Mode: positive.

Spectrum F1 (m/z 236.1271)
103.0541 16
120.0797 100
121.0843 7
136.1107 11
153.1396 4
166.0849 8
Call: Tentatively Phe-C4:0, CCCC(=O)NC(Cc1ccccc1)C(=O)O (C13H17NO3, [M+H]+). Class: Carboxylic acids and derivatives. Eluted at 3.9 min.
Chance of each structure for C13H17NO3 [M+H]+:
  0.57 Phe-C4:0, CCCC(=O)NC(Cc1ccccc1)C(=O)O
  0.06 2-(2-methylpropanoylamino)-3-phenylpropanoic acid, CC(C)C(=O)NC(Cc1ccccc1)C(=O)O
  0.37 something else
Fragment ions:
  103.0541 C8H7+
  120.0797 C8H10N+
  136.1107 C9H14N+
  166.0849 C9H12NO2+ (C4H6O lost)

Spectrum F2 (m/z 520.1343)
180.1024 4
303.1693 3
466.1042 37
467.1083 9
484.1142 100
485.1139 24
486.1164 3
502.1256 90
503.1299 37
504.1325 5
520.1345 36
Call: Neutral losses: 2 H2O to 484.1142. Formula candidates: C26H22N3O9+ (96% of fragment height). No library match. Eluted at 3.7 min.

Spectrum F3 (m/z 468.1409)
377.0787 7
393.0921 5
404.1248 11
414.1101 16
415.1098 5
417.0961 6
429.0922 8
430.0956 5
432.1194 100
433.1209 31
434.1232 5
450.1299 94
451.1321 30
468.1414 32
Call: Neutral losses: H2O to 450.1299, 2 H2O to 432.1194, 3 H2O to 414.1101, CH2O2 + H2O to 404.1248. Formula candidates: C23H22N3O8+ (85% of fragment height); C24H26N3O3S2+ (91% of fragment height). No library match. Eluted at 3.5 min.

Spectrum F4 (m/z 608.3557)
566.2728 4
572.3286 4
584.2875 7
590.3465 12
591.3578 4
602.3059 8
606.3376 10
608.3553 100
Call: Tentative composition C34H51NNaO7+. Another ion of the same compound would help confirm this. Eluted at 6.1 min.

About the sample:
Organism or sample type: Homo sapiens
Mass spectrometer: impact
Clinical group: ulcerative colitis
Treatment: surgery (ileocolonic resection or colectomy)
Material: feces
Study: SEED Grants - IBD Fecal
